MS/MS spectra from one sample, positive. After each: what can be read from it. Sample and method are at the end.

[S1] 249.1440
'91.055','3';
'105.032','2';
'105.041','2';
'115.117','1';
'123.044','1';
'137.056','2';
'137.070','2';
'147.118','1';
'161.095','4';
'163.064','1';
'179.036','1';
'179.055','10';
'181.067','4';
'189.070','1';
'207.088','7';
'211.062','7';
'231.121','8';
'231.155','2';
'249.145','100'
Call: Composition C13H22NaO3+; not identified further. Another ion of the same compound would help confirm this. Eluted at 19.7 min.

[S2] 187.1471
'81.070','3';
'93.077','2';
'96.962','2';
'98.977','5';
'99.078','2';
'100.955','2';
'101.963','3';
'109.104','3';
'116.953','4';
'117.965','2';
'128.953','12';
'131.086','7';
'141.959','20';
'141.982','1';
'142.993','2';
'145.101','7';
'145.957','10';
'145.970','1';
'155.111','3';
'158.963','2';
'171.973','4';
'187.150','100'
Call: Neutral losses: C3H6 to 145.101, C4H8 to 131.086. Composition C14H19+; not identified further. Possibly formed in the source. Eluted at 19.7 min.

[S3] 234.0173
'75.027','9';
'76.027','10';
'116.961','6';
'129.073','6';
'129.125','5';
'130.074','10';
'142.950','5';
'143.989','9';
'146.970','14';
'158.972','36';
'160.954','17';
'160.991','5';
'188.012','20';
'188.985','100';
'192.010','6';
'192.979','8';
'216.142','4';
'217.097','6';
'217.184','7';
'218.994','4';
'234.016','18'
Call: Likely inorganic or metal-containing ion. Confidence 0.80. Eluted at 19.7 min.

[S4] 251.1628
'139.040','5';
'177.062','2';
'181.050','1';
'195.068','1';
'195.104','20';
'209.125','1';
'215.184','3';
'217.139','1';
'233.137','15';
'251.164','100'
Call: Neutral losses: C4H8 to 195.104. Assigned ions: 195.104 C11H15O3+, 139.040 C7H7O3+. Ion formula probably C15H23O3+. Confidence 0.51. Eluted at 19.7 min.
Candidates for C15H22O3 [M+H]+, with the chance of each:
- 24% 3,5-Di-Tert-Butyl-4-Hydroxybenzoic Acid, CC(C)(C)c1cc(C(=O)O)cc(C(C)(C)C)c1O
- 76% other

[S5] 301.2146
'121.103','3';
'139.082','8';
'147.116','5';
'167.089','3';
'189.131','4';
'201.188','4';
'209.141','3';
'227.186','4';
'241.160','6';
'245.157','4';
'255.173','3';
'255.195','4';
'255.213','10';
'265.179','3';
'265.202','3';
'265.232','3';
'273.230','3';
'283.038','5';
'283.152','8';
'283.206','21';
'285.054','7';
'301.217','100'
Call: Neutral losses: H2O to 283.206, CH2O2 to 255.213, C2H6O to 255.173, C4H8 to 245.157. Assigned ions: 283.206 C20H27O+, 255.213 C19H27+, 245.157 C16H21O2+, 241.160 C17H21O+, 201.188 C12H25O2+, 147.116 C11H15+. Ion formula probably C20H29O2+. Eluted at 19.7 min.

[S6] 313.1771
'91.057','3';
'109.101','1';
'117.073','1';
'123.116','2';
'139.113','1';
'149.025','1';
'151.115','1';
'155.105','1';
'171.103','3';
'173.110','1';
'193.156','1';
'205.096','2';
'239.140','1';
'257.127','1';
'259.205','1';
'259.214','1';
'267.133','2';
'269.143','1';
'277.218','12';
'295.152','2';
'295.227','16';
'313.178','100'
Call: Composition C18H26NaO3+; not identified further. Another ion of the same compound would help confirm this. Eluted at 19.7 min.

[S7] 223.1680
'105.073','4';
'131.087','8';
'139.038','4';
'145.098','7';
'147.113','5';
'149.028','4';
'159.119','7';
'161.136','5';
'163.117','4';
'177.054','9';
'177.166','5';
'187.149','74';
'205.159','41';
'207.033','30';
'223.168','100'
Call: Neutral losses: H2O to 205.159, 2 H2O to 187.149. Likely formula C14H22O2 ([M+H]+, ion C14H23O2+). Confidence 0.83. Eluted at 19.8 min.

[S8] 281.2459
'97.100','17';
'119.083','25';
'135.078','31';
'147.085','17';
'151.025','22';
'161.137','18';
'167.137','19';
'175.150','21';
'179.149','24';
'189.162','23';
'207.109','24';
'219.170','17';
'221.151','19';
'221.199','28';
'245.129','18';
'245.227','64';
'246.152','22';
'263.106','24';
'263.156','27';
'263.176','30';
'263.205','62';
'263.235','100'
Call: Neutral losses: 2 H2O to 245.227. Fragments: 245.227 C18H29+, 97.100 C7H13+. Ion formula probably C18H33O2+. Eluted at 19.8 min.

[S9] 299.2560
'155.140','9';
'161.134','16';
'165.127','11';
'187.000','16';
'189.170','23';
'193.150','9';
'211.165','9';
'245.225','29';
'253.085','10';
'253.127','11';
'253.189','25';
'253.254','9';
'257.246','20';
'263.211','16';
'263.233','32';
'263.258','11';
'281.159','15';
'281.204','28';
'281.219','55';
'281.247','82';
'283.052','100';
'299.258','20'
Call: Neutral losses: H2O to 281.247, C2H2O to 257.246, 3 H2O to 245.225. Main product ions: 281.247 C18H33O2+, 245.225 C18H29+, 161.134 C12H17+. Ion formula probably C18H35O3+. Eluted at 19.8 min.

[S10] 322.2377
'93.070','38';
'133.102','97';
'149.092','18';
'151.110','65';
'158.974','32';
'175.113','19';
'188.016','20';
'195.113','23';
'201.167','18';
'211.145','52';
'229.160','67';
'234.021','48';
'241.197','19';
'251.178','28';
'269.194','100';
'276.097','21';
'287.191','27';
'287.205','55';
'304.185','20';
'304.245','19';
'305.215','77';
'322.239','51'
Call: Neutral losses: NH3 to 305.215, H2O + NH3 to 287.205. Ion formula probably C19H32NO3+. This scan alone may not settle the call. Confidence 0.83. Eluted at 19.8 min.

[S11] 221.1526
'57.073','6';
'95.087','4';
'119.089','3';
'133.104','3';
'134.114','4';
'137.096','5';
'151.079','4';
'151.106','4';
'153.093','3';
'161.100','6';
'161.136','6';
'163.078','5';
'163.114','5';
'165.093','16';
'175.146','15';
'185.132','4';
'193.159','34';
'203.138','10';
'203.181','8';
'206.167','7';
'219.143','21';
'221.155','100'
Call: Neutral losses: CO to 193.159, 2 H2O to 185.132, C4H8 to 165.093. Ion formula probably C14H21O2+. This scan alone may not settle the call. Eluted at 19.8 min.

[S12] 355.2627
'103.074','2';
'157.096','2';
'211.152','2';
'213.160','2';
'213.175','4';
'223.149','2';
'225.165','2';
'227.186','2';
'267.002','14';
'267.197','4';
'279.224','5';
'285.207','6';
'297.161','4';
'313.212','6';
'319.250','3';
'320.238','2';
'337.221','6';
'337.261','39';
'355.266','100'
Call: Ion formula probably C24H35O2+. This scan alone may not settle the call. Eluted at 19.8 min.

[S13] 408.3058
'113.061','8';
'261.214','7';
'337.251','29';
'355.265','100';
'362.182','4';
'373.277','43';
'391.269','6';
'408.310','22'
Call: [M+NH4]+ of C24H38O4; a weak lead is 7alpha-hydroxy-3-oxo-5beta-cholan-24-oate, CC(CCC(=O)O)C1CCC2C3C(O)CC4CC(=O)CCC4(C)C3CCC12C or something close to it. This scan alone may not settle the call. Confidence 0.60. Eluted at 19.8 min.
Candidates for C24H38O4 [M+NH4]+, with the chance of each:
- 18% 12alpha-hydroxy-3-oxo-5beta-cholan-24-oate, CC(CCC(=O)O)C1CCC2C3CCC4CC(=O)CCC4(C)C3CC(O)C12C
- 13% 7alpha-hydroxy-3-oxo-5beta-cholan-24-oate, CC(CCC(=O)O)C1CCC2C3C(O)CC4CC(=O)CCC4(C)C3CCC12C
- 69% other

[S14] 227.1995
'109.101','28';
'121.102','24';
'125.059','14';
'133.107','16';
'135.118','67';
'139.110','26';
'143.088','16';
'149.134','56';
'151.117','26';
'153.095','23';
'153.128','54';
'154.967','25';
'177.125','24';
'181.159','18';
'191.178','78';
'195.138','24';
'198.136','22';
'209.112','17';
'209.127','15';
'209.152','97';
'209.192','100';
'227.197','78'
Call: Neutral losses: H2O to 209.192, 2 H2O to 191.178, C2H6O to 181.159. Assigned ions: 209.192 C14H25O+, 191.178 C14H23+, 153.128 C10H17O+, 149.134 C11H17+, 121.102 C9H13+, 109.101 C8H13+. Ion formula probably C14H27O2+. Eluted at 19.8 min.

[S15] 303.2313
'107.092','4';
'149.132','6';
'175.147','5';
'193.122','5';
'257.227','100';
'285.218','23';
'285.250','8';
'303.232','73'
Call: Neutral losses: CH2O2 to 257.227. Fragment formulas: 257.227 C19H29+, 193.122 C12H17O2+, 175.147 C13H19+, 149.132 C11H17+. Likely formula C20H30O2 ([M+H]+, ion C20H31O2+). Confidence 0.86. Eluted at 19.9 min.
Candidates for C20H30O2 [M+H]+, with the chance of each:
- 29% (5xi,9xi,13alpha)-Pimara-7,15-dien-18-oic acid, C=CC1(C)CCC2C(=CCC3C(C)(C(=O)O)CCCC23C)C1
- 3% C=CC1(C)CC=C2C(CCC3C(C)(C(=O)O)CCCC23C)C1
- 68% other

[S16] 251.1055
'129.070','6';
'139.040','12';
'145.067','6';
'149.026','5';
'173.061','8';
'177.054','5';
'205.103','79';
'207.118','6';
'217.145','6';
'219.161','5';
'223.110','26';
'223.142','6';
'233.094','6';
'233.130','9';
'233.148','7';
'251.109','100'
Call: Neutral losses: CH2O2 to 205.103, C6H6 to 173.061. Fragment formulas: 205.103 C16H13+, 173.061 C11H9O2+. Ion formula probably C17H15O2+. Confidence 0.81. Eluted at 19.9 min.

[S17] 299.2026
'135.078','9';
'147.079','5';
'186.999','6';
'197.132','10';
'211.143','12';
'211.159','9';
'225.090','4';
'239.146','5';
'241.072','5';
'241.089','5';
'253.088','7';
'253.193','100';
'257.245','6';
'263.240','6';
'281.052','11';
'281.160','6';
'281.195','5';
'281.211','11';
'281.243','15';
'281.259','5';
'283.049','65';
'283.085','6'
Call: Ion formula probably C20H27O2+. This scan alone may not settle the call. Eluted at 19.9 min.

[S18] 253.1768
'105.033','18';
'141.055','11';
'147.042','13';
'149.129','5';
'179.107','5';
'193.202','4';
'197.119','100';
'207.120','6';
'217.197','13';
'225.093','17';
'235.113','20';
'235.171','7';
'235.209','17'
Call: Likely formula C15H24O3 ([M+H]+, ion C15H25O3+). This scan alone may not settle the call. Confidence 0.77. Eluted at 19.9 min.

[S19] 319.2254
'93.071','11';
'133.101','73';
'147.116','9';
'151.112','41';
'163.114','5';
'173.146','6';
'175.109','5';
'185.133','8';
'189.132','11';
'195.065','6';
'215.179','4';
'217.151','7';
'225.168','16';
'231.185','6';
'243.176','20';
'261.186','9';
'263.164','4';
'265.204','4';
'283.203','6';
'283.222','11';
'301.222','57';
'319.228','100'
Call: Assigned ions: 151.112 C10H15O+, 133.101 C10H13+. Ion formula probably C20H31O3+. Confidence 0.83. Eluted at 19.9 min.

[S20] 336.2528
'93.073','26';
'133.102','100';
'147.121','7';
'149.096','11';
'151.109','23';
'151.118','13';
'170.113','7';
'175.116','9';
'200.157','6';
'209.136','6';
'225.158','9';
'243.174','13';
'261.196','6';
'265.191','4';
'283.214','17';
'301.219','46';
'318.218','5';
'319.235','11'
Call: Neutral losses: H2O + NH3 to 301.219. Ion formula probably C20H34NO3+. Confidence 0.84. Eluted at 19.9 min.

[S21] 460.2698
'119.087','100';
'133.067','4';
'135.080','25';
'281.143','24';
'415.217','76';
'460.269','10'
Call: Neutral losses: C2H7N to 415.217. Assigned ions: 415.217 C24H31O6+, 135.080 C9H11O+, 133.067 C9H9O+, 119.087 C9H11+. Ion formula probably C26H38NO6+. Confidence 0.59. Eluted at 19.9 min.

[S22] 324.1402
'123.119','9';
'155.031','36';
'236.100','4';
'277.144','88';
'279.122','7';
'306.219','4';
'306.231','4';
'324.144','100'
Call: Likely formula C14H23NO6 ([M+Na]+, ion C14H23NNaO6+). Eluted at 20.0 min.

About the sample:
MS platform: TripleTOF 5600
Run type: medium control
Method: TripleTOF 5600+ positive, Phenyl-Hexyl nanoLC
Material: culture medium
Treatment: 1 M NaCl (optimal)
Title: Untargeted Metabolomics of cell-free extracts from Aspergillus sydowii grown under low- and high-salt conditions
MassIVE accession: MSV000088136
